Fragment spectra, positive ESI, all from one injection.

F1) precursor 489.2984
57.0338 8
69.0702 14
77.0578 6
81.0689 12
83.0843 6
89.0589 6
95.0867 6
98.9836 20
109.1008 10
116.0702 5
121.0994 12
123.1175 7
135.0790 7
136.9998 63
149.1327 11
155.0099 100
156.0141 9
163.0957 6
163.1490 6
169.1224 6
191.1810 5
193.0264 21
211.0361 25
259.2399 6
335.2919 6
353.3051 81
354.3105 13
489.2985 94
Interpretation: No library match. No formula scored well. Low-mass fragments fit 169.1224 C10H17O2+, 149.1327 C11H17+, 123.1175 C9H15+, 116.0702 C5H10NO2+, 109.1008 C8H13+, 89.0589 C4H9O2+, 69.0702 C5H9+, 57.0338 C3H5O+. RT = 5.1 min

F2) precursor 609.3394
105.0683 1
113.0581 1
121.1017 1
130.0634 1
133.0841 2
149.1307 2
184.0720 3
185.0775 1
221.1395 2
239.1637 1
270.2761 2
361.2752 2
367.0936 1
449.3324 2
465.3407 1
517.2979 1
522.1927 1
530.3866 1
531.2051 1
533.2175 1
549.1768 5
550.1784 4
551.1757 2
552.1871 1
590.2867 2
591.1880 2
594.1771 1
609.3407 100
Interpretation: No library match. No formula scored well. Low-mass fragments fit 121.1017 C9H13+. RT = 5.3 min

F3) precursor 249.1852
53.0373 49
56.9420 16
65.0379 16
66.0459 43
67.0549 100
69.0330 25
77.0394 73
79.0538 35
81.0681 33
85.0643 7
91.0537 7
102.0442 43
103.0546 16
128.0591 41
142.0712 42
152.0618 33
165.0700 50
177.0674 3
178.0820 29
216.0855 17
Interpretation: Best ion formula, uncertain: C16H25O2+. RT = 5.3 min

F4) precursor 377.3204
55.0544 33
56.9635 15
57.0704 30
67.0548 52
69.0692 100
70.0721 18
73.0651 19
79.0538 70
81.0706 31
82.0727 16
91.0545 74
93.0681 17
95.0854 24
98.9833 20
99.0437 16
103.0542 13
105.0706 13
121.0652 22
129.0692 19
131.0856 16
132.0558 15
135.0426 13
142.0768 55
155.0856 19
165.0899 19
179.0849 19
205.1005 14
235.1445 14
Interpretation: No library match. No formula scored well. Low-mass fragments fit 155.0856 C12H11+, 131.0856 C10H11+, 129.0692 C10H9+, 121.0652 C8H9O+, 105.0706 C8H9+, 103.0542 C8H7+, 95.0854 C7H11+, 91.0545 C7H7+, 81.0706 C6H9+, 79.0538 C6H7+, 73.0651 C4H9O+, 69.0692 C5H9+, 67.0548 C5H7+, 57.0704 C4H9+, 55.0544 C4H7+. RT = 5.4 min

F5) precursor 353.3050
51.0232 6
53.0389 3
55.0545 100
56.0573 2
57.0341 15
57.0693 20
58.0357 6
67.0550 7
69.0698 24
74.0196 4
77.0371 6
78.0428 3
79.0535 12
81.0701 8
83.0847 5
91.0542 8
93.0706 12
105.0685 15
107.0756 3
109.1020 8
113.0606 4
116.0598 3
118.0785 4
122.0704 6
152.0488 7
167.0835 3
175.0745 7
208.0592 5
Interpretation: Best ion formula, uncertain: C22H41O3+. RT = 5.1 min.
Peak assignments: 109.1020 C8H13+; 93.0706 C7H9+; 91.0542 C7H7+; 83.0847 C6H11+; 81.0701 C6H9+; 79.0535 C6H7+; 69.0698 C5H9+; 67.0550 C5H7+; 57.0693 C4H9+; 57.0341 C3H5O+; 55.0545 C4H7+; 51.0232 C4H3+

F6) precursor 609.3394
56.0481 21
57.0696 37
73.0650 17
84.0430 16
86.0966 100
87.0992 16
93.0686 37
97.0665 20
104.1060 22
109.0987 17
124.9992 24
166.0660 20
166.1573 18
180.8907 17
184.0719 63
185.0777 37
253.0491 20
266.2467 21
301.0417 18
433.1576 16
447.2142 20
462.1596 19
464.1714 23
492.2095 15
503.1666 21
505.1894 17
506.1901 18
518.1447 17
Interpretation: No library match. No formula scored well. Low-mass fragments fit 104.1060 C5H14NO+, 86.0966 C5H12N+, 73.0650 C4H9O+, 57.0696 C4H9+. RT = 5.3 min

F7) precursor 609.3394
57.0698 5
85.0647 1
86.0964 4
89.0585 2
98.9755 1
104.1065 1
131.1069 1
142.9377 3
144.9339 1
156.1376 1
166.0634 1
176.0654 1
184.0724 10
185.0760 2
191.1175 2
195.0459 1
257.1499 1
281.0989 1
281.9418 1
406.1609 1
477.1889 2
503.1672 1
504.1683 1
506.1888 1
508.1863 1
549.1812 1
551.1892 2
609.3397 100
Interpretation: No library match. No formula scored well. Low-mass fragments fit 131.1069 C7H15O2+, 104.1065 C5H14NO+, 86.0964 C5H12N+, 57.0698 C4H9+. RT = 5.3 min

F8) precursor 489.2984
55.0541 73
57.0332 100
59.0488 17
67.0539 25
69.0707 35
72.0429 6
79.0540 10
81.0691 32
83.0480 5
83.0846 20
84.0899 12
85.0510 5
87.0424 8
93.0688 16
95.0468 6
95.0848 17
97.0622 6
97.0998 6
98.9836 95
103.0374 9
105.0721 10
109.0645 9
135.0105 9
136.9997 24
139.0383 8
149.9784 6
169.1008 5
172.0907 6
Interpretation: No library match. No formula scored well. Low-mass fragments fit 95.0848 C7H11+, 83.0846 C6H11+, 81.0691 C6H9+, 79.0540 C6H7+, 69.0707 C5H9+, 67.0539 C5H7+, 59.0488 C3H7O+, 57.0332 C3H5O+, 55.0541 C4H7+. RT = 5.2 min

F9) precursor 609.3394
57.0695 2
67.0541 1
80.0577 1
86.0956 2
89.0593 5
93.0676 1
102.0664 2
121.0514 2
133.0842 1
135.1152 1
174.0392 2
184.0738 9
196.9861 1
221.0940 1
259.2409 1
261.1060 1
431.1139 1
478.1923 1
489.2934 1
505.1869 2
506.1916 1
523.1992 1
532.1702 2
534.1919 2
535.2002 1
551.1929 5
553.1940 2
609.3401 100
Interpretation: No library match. No formula scored well. Low-mass fragments fit 89.0593 C4H9O2+, 86.0956 C5H12N+, 67.0541 C5H7+, 57.0695 C4H9+. RT = 5.4 min

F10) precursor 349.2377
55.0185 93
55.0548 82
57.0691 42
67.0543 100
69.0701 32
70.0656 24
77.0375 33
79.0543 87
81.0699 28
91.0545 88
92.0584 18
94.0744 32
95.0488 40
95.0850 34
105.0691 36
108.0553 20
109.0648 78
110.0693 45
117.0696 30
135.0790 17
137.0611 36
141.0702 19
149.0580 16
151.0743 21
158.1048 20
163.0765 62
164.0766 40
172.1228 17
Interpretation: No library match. No formula scored well. Low-mass fragments fit 141.0702 C11H9+, 117.0696 C9H9+, 109.0648 C7H9O+, 108.0553 C5H6N3+, 105.0691 C8H9+, 95.0850 C7H11+, 91.0545 C7H7+, 81.0699 C6H9+, 79.0543 C6H7+, 70.0656 C4H8N+, 69.0701 C5H9+, 67.0543 C5H7+, 57.0691 C4H9+, 55.0548 C4H7+, 55.0185 C3H3O+. RT = 5.4 min

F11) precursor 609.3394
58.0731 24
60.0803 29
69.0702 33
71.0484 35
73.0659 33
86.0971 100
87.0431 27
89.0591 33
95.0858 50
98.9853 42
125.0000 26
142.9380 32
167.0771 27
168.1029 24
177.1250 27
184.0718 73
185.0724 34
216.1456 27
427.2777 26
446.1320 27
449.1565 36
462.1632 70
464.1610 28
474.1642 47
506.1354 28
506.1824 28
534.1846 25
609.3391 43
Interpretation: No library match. No formula scored well. Low-mass fragments fit 95.0858 C7H11+, 89.0591 C4H9O2+, 86.0971 C5H12N+, 69.0702 C5H9+, 60.0803 C3H10N+. RT = 5.3 min

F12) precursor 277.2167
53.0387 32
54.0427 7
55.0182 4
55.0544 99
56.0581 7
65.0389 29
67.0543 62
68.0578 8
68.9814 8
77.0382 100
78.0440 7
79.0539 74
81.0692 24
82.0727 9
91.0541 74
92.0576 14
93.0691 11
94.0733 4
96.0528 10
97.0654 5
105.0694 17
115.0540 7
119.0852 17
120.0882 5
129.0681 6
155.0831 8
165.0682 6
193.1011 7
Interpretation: C18H29O2+; most likely C18H28O2 as [M+H]+. No structure assigned. RT = 5.1 min.
Peak assignments: 119.0852 C9H11+; 115.0540 C9H7+; 105.0694 C8H9+; 97.0654 C6H9O+; 93.0691 C7H9+; 91.0541 C7H7+; 81.0692 C6H9+; 79.0539 C6H7+; 77.0382 C6H5+; 67.0543 C5H7+; 65.0389 C5H5+; 55.0544 C4H7+; 55.0182 C3H3O+; 53.0387 C4H5+

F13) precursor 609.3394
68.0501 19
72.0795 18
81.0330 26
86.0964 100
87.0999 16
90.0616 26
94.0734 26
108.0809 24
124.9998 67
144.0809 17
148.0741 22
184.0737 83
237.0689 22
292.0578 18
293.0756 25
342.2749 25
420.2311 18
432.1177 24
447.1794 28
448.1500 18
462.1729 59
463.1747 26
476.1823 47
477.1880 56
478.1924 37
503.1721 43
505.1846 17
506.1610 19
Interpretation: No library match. No formula scored well. Low-mass fragments fit 144.0809 C10H10N+, 108.0809 C7H10N+, 86.0964 C5H12N+, 68.0501 C4H6N+. RT = 5.3 min

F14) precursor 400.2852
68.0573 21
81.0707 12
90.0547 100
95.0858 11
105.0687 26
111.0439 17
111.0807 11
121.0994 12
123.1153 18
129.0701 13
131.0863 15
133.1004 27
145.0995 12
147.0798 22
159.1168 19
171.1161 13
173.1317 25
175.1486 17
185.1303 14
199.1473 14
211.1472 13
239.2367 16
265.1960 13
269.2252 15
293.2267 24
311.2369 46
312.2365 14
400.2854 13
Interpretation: Probably FA 22:6 amide of alanine, C25H37NO3, as [M+H]+. RT = 5.2 min.
Peak assignments: 400.2854 C25H38NO3+ (precursor); 311.2369 C22H31O+ (loss of C3H7NO2); 293.2267 C22H29+; 269.2252 C20H29+; 265.1960 C20H25+; 239.2367 C16H31O+; 211.1472 C16H19+; 199.1473 C15H19+; 175.1486 C13H19+; 173.1317 C13H17+; 171.1161 C13H15+; 159.1168 C12H15+; 147.0798 C10H11O+; 133.1004 C10H13+; 131.0863 C10H11+; 129.0701 C10H9+; 111.0807 C7H11O+; 111.0439 C6H7O2+; 95.0858 C7H11+; 90.0547 C3H8NO2+; 81.0707 C6H9+

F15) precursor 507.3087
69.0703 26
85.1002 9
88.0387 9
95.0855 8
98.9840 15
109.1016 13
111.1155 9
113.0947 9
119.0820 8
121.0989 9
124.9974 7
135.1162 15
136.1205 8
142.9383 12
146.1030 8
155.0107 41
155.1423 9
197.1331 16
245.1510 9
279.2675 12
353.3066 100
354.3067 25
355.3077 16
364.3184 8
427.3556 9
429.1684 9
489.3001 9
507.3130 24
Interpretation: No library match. No formula scored well. Low-mass fragments fit 135.1162 C10H15+, 109.1016 C8H13+, 95.0855 C7H11+, 88.0387 C3H6NO2+, 85.1002 C6H13+, 69.0703 C5H9+. RT = 5.2 min

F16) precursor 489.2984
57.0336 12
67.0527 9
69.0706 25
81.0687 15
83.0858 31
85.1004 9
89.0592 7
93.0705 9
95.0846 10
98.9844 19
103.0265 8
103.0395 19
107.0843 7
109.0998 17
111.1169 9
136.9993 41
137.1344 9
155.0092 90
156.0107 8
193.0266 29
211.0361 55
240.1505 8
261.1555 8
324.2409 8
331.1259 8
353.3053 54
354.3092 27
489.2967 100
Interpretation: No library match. No formula scored well. Low-mass fragments fit 111.1169 C8H15+, 103.0395 C4H7O3+, 95.0846 C7H11+, 93.0705 C7H9+, 89.0592 C4H9O2+, 85.1004 C6H13+, 83.0858 C6H11+, 69.0706 C5H9+, 57.0336 C3H5O+. RT = 5.2 min

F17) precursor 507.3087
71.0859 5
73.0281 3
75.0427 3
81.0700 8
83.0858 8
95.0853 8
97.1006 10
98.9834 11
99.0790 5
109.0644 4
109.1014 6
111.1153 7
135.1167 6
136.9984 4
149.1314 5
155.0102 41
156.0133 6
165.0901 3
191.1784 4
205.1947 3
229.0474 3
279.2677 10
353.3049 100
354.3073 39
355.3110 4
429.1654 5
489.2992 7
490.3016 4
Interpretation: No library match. No formula scored well. Low-mass fragments fit 135.1167 C10H15+, 109.1014 C8H13+, 97.1006 C7H13+, 95.0853 C7H11+, 83.0858 C6H11+, 81.0700 C6H9+. RT = 5.1 min

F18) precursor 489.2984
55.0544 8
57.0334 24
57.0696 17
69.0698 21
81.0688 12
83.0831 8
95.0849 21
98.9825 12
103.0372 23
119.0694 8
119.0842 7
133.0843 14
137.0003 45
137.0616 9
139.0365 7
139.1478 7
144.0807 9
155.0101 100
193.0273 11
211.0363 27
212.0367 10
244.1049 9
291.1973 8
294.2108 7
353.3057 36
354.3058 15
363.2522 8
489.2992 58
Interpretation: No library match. No formula scored well. Low-mass fragments fit 144.0807 C10H10N+, 139.1478 C10H19+, 119.0694 C5H11O3+, 95.0849 C7H11+, 69.0698 C5H9+, 57.0696 C4H9+, 57.0334 C3H5O+, 55.0544 C4H7+. RT = 5.2 min

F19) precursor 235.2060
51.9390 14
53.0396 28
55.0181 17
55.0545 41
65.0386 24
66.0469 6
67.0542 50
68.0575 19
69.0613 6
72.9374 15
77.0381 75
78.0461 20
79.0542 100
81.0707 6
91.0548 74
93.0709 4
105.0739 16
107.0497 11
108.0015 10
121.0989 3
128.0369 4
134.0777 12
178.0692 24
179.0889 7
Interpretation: Composition C16H27O+; not identified further. A better scan would help confirm this. RT = 5.3 min.
Peak assignments: 107.0497 C7H7O+; 91.0548 C7H7+; 81.0707 C6H9+; 79.0542 C6H7+; 78.0461 C6H6+•; 77.0381 C6H5+; 67.0542 C5H7+; 65.0386 C5H5+; 55.0545 C4H7+; 55.0181 C3H3O+

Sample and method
Organism or sample type: Tunicata
Instrument: 6545 Q-TOF LC/MS
Preparation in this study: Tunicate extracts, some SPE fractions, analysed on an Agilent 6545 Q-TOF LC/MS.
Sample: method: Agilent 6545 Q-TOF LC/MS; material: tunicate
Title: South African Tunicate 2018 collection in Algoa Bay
